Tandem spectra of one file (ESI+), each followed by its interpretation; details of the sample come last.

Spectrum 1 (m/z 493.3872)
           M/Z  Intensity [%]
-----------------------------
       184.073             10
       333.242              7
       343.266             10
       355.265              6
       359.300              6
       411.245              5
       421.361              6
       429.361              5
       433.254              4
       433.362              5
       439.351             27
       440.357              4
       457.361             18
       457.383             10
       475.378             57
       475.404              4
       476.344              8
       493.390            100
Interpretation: Best ion formula, uncertain: C30H53O5+. RT = 1.2 min

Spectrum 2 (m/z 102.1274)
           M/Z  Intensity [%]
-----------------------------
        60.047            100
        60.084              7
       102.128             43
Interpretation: Best ion formula, uncertain: C6H16N+. May be an in-source fragment. RT = 1.3 min

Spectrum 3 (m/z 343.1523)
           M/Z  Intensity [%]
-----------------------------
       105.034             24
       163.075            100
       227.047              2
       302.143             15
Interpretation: Tentatively Di(propylene glycol) dibenzoate, CC(COCC(C)OC(=O)c1ccccc1)OC(=O)c1ccccc1 (C20H22O5, [M+H]+). Likely class: Benzene and substituted derivatives. RT = 1.0 min.
Annotated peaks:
163.075 = C10H11O2+
105.034 = C7H5O+
Chance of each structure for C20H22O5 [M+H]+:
69% Di(propylene glycol) dibenzoate, CC(COCC(C)OC(=O)c1ccccc1)OC(=O)c1ccccc1
9% 2-(2-benzoyloxypropoxy)propyl benzoate, CC(COC(=O)c1ccccc1)OCC(C)OC(=O)c1ccccc1
8% 3-(3-benzoyloxypropoxy)propyl benzoate, O=C(OCCCOCCCOC(=O)c1ccccc1)c1ccccc1
8% 2-(1-benzoyloxypropan-2-yloxy)propyl benzoate, CC(COC(=O)c1ccccc1)OC(C)COC(=O)c1ccccc1
6% none of these

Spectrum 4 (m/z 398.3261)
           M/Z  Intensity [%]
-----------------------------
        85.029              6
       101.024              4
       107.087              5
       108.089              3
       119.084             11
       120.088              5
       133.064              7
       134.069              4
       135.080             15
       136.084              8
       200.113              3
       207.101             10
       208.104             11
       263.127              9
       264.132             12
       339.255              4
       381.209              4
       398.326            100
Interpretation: Best ion formula, uncertain: C23H44NO4+. RT = 1.2 min

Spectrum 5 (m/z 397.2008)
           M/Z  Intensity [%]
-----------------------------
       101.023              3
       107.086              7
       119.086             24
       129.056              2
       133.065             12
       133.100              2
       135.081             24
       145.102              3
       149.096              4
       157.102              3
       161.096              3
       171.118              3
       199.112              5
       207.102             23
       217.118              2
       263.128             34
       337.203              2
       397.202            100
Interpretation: Best ion formula, uncertain: C24H29O5+. RT = 1.1 min.
Annotated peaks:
397.202 = C24H29O5+ precursor
263.128 = C15H19O4+
207.102 = C12H15O3+
199.112 = C14H15O+
161.096 = C11H13O+
157.102 = C12H13+
149.096 = C10H13O+
145.102 = C11H13+
135.081 = C9H11O+
133.065 = C9H9O+
119.086 = C9H11+
107.086 = C8H11+
101.023 = C4H5O3+
Chance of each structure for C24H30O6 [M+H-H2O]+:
10% Dimethyldibenzylidene sorbitol, Cc1ccc(C2OC3COC(c4ccc(C)c(C)c4)OC3C(C(O)CO)O2)cc1C
3% Cc1cc(C)cc(C2OC3COC(c4cc(C)cc(C)c4)OC3C(C(O)CO)O2)c1
87% none of these

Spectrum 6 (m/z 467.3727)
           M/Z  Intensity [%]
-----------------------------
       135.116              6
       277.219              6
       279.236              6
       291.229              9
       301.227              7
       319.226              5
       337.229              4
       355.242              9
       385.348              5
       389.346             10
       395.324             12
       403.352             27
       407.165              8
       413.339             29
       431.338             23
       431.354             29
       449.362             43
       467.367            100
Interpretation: Losses from the precursor: H2O to 449.362. Low-mass fragments fit 135.116 C10H15+. RT = 1.2 min

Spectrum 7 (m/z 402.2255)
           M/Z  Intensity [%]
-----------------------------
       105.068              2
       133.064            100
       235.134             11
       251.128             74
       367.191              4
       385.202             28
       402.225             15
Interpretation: Best ion formula, uncertain: C23H32NO5+. RT = 1.0 min.
Annotated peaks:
402.225 = C23H32NO5+ precursor
385.202 = C23H29O5+ (loss of NH3)
251.128 = C14H19O4+
235.134 = C14H19O3+
133.064 = C9H9O+

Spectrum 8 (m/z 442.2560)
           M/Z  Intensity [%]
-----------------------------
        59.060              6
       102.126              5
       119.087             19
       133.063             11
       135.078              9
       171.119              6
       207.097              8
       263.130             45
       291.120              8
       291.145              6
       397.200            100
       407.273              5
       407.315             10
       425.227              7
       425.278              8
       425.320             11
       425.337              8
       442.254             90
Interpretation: Losses from the precursor: C2H7N to 397.200. Low-mass fragments fit 59.060 C2H7N2+. RT = 1.2 min

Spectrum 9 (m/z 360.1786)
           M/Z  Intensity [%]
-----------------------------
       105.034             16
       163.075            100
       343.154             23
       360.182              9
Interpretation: [M+NH4]+ of C20H22O5; a weak lead is Di(propylene glycol) dibenzoate, CC(COCC(C)OC(=O)c1ccccc1)OC(=O)c1ccccc1 or something close to it. RT = 1.0 min.
Annotated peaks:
360.182 = C20H26NO5+ precursor
343.154 = C20H23O5+ (loss of NH3)
163.075 = C10H11O2+
105.034 = C7H5O+
Chance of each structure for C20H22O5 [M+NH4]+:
40% Di(propylene glycol) dibenzoate, CC(COCC(C)OC(=O)c1ccccc1)OC(=O)c1ccccc1
8% 3-(3-benzoyloxypropoxy)propyl benzoate, O=C(OCCCOCCCOC(=O)c1ccccc1)c1ccccc1
4% 2-(2-benzoyloxypropoxy)propyl benzoate, CC(COC(=O)c1ccccc1)OCC(C)OC(=O)c1ccccc1
3% 2-(1-benzoyloxypropan-2-yloxy)propyl benzoate, CC(COC(=O)c1ccccc1)OC(C)COC(=O)c1ccccc1
45% none of these

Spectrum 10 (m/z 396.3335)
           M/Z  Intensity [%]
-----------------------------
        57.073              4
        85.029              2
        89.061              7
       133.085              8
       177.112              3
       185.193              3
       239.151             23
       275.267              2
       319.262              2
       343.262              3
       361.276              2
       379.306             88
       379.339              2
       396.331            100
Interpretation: Losses from the precursor: NH3 to 379.306. RT = 1.2 min

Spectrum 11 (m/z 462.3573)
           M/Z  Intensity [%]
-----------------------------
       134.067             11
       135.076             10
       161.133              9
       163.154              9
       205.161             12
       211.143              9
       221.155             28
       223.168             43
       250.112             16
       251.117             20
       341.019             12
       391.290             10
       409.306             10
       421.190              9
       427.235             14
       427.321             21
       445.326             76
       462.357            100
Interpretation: Best ion formula, uncertain: C28H48NO4+. A better scan would help confirm this. RT = 1.2 min

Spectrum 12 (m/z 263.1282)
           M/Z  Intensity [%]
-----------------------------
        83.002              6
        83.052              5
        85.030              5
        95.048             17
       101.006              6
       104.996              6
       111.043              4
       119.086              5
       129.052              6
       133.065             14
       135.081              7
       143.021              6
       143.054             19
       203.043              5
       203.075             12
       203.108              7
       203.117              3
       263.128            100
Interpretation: Low-mass fragments fit 135.081 C9H11O+, 119.086 C9H11+. RT = 1.1 min

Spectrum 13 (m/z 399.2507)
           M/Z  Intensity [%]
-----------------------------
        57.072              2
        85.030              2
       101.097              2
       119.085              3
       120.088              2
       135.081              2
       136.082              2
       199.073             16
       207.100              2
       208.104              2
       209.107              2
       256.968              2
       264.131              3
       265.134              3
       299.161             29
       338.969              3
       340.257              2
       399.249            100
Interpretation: [M+H]+ of C18H39O7P; probably Tri(butoxyethyl)phosphate, CCCCOCCOP(=O)(OCCOCCCC)OCCOCCCC or a near isomer. RT = 1.2 min.
Annotated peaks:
399.249 = C18H40O7P+ precursor
299.161 = C12H28O6P+
199.073 = C6H16O5P+
135.081 = C9H11O+
119.085 = C9H11+
Chance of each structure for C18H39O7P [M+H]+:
55% Tri(butoxyethyl)phosphate, CCCCOCCOP(=O)(OCCOCCCC)OCCOCCCC
11% tris[1-(2-methylpropoxy)ethyl] phosphate, CC(C)COC(C)OP(=O)(OC(C)OCC(C)C)OC(C)OCC(C)C
34% none of these

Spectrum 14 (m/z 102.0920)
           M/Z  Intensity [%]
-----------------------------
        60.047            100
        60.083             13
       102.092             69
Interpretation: Best ion formula, uncertain: C5H12NO+. RT = 1.1 min

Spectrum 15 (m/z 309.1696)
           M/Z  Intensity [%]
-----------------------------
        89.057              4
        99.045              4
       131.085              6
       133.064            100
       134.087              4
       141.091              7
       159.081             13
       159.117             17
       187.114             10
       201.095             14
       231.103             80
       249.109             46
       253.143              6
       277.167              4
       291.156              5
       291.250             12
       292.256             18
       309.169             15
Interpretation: C17H25O5+; most likely C17H24O5 as [M+H]+. No structure assigned. RT = 1.3 min.
Annotated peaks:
309.169 = C17H25O5+ precursor
253.143 = C14H21O4+ (loss of C3H4O)
231.103 = C14H15O3+ (loss of C3H10O2)
159.117 = C12H15+
159.081 = C11H11O+
141.091 = C8H13O2+
133.064 = C9H9O+
131.085 = C10H11+
99.045 = C5H7O2+

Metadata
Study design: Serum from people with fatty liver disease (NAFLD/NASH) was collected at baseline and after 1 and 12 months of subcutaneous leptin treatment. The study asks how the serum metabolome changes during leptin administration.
Sample metadata: run type: pooled QC; method: positive mode QTOF
Title: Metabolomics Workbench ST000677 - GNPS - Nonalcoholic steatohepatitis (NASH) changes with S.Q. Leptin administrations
